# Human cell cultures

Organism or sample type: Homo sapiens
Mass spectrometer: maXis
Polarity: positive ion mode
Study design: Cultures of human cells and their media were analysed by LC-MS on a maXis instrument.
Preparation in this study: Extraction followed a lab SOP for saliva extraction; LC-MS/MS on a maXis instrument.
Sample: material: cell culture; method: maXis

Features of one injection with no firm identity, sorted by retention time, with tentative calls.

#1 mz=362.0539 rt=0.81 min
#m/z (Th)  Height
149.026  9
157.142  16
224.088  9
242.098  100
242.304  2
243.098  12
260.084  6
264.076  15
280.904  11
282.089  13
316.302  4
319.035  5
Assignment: Mass differences fit HPO3 to 282.089, H3PO4 to 264.076. Formula: undetermined. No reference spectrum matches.

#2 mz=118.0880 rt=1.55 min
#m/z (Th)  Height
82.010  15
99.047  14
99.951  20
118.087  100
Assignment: Ion formula probably C5H12NO2+.

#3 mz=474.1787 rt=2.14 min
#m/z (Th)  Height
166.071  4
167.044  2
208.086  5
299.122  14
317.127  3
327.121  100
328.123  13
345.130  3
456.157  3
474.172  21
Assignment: Tentatively Folinic acid, Nc1nc(=O)c2c([nH]1)NCC(CNc1ccc(C(=O)NC(CCC(=O)O)C(=O)O)cc1)N2C=O (C20H23N7O7, [M+H]+). Confidence 0.55.
Peaks:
  474.172 C20H24N7O7+ (precursor)
  299.122 C13H19N2O6+
Ranked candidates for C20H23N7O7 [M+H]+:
  Folinic acid, Nc1nc(=O)c2c([nH]1)NCC(CNc1ccc(C(=O)NC(CCC(=O)O)C(=O)O)cc1)N2C=O: 55%
  CN1C(=O)c2nc(N)nc(=O)n2CC1CNc1ccc(C(=O)NC(CCC(=O)O)C(=O)O)cc1: 13%
  Nc1nc(O)c2c(n1)NC(CNc1ccc(C(=O)NC(CCC(=O)O)C(=O)O)cc1)CN2C=O: 7%
  Nc1nc2c(c(=O)n1C=O)NC(CNc1ccc(C(=O)NC(CCC(=O)O)C(=O)O)cc1)CN2: 4%
  10-Formyltetrahydrofolate, Nc1nc2c(c(=O)[nH]1)NC(CN(C=O)c1ccc(C(=O)NC(CCC(=O)O)C(=O)O)cc1)CN2: 4%
  none of these: 17%

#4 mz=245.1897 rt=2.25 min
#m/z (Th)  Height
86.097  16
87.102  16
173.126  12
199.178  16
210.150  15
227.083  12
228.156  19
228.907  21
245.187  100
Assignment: Ion formula probably C12H25N2O3+. This spectrum alone may not be enough to confirm it.

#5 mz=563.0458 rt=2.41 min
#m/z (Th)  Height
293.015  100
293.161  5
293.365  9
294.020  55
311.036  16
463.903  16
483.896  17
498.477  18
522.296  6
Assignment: Ranked ion formulas (unconfirmed): C27H15O14+ (52% of fragment height). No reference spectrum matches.

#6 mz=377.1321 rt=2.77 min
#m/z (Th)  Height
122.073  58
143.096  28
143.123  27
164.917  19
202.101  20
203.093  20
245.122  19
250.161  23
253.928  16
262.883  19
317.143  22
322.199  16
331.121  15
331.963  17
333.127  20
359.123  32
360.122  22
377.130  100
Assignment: Mass differences fit H2O to 359.123. Formula: undetermined. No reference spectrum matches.

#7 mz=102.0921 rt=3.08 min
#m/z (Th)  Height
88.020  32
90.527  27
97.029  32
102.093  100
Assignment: Ion formula probably C5H12NO+.

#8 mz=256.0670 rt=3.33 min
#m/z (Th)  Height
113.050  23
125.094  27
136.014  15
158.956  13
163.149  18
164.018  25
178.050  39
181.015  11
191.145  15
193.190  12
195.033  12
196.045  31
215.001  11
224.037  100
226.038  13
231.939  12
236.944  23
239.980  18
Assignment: Mass differences fit C2H4O2 to 196.045. Formula: undetermined. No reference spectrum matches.

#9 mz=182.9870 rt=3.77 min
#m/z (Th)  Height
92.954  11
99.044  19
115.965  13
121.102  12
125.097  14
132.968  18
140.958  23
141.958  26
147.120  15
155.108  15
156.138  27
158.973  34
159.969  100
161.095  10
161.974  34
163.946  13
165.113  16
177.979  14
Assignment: Formula: undetermined. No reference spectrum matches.

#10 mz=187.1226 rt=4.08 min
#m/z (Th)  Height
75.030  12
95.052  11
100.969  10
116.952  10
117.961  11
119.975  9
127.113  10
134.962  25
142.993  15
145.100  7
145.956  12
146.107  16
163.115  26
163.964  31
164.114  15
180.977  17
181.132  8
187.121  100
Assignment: Ion formula C10H16N2Na+; adduct and structure open. This ion alone may not settle the call. Some main peaks are unassigned, so the spectrum may be mixed.

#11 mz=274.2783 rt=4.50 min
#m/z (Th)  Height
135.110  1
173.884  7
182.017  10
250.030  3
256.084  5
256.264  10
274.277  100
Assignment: Ion formula probably C16H36NO2+. A better scan would help confirm this.

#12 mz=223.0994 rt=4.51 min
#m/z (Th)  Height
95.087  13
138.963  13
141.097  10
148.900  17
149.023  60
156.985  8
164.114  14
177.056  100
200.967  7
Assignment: Tentatively Diethyl phthalate, CCOC(=O)c1ccccc1C(=O)OCC (C12H14O4, [M+H]+). Confidence 0.61.
Peaks:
  177.056 C10H9O3+
  149.023 C8H5O3+
  95.087 C7H11+
Ranked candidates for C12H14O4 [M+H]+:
  Diethyl phthalate, CCOC(=O)c1ccccc1C(=O)OCC: 61%
  none of these: 39%

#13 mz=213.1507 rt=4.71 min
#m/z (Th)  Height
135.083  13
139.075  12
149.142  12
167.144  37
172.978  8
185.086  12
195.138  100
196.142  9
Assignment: Ion C12H21O3+, likely [M+H]+ of C12H20O3; structure open. Confidence 0.75.
Peaks:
  195.138 C12H19O2+
  167.144 C11H19O+
  139.075 C8H11O2+
Ranked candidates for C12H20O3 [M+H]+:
  4-(1-hydroxyoctyl)-2H-furan-5-one, CCCCCCCC(O)C1=CCOC1=O: 13%
  3-acetyl-4-hexyloxolan-2-one, CCCCCCC1COC(=O)C1C(C)=O: 6%
  5-hexyl-4-hydroxy-3,5-dimethylfuran-2-one, CCCCCCC1(C)OC(=O)C(C)=C1O: 4%
  none of these: 77%

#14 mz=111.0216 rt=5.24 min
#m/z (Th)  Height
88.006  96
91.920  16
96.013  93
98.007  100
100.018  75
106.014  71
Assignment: Ion formula probably C2H8O3P+. A better scan would help confirm this. Some main peaks are unassigned, so the spectrum may be mixed.

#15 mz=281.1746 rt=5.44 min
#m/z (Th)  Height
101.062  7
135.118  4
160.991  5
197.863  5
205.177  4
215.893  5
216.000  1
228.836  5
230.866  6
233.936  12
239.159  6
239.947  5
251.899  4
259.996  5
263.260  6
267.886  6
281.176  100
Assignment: Ion formula C14H26NaO4+; adduct and structure open. This ion alone may not settle the call.

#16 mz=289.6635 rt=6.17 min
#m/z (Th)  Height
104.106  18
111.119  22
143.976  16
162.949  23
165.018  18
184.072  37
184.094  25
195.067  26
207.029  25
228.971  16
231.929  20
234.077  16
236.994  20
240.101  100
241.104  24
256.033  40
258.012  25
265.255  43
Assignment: Formula: undetermined. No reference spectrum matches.

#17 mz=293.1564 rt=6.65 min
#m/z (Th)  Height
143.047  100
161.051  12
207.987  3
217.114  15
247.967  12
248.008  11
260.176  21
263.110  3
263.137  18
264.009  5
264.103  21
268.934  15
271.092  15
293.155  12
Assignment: Ion formula C18H22NaO2+; adduct and structure open. This ion alone may not settle the call. Some main peaks are unassigned, so the spectrum may be mixed.

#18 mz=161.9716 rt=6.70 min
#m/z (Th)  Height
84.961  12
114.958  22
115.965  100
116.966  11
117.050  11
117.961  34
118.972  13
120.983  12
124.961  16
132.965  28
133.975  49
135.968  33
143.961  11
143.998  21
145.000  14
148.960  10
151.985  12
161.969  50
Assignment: Mass differences fit H2O to 143.961, CO to 133.975, CH2O2 to 115.965. Formula: undetermined. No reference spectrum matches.

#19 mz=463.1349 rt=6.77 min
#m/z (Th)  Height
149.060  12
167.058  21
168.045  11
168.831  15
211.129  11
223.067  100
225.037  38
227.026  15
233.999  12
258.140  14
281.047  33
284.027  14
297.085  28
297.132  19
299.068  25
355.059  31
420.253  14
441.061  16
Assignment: Ranked ion formulas (unconfirmed): C16H23N4O12+ (83% of fragment height). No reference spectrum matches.

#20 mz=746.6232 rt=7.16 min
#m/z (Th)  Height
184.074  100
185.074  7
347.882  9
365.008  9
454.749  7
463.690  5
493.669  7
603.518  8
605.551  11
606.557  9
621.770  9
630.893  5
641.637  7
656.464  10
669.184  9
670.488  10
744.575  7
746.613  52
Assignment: Ion formula probably C41H85N3O6P+. Confidence 0.58.

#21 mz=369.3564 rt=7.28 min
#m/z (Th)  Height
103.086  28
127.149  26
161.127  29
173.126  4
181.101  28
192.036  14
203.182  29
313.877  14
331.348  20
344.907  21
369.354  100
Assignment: Formula: undetermined. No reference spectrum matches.

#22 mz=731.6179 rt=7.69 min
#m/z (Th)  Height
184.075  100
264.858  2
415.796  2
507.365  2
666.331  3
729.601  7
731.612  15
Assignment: Ion formula probably C41H84N2O6P+. Likely class: Sphingolipids. A better scan would help confirm this. Confidence 0.89.

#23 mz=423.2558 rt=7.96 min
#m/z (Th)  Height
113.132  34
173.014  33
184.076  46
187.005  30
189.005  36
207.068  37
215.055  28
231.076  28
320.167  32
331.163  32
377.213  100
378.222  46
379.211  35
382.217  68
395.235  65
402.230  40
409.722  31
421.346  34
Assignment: Mass differences fit C2H6O to 377.213. Formula: undetermined. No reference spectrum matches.

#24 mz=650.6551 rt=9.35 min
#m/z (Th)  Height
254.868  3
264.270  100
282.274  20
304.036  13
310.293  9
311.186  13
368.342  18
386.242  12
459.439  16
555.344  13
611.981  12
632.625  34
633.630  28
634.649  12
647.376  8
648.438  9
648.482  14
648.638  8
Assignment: Tentatively the lipid Cer 42:1;O2 (C42H83NO3, [M+H]+).

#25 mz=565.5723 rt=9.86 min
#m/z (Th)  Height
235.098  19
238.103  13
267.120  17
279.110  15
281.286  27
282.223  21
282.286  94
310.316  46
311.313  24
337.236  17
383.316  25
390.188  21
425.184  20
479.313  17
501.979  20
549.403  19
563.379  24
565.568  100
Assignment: Ion formula C36H73N2O2+; adduct and structure open. A better scan would help confirm this. Some main peaks are unassigned, so the spectrum may be mixed.
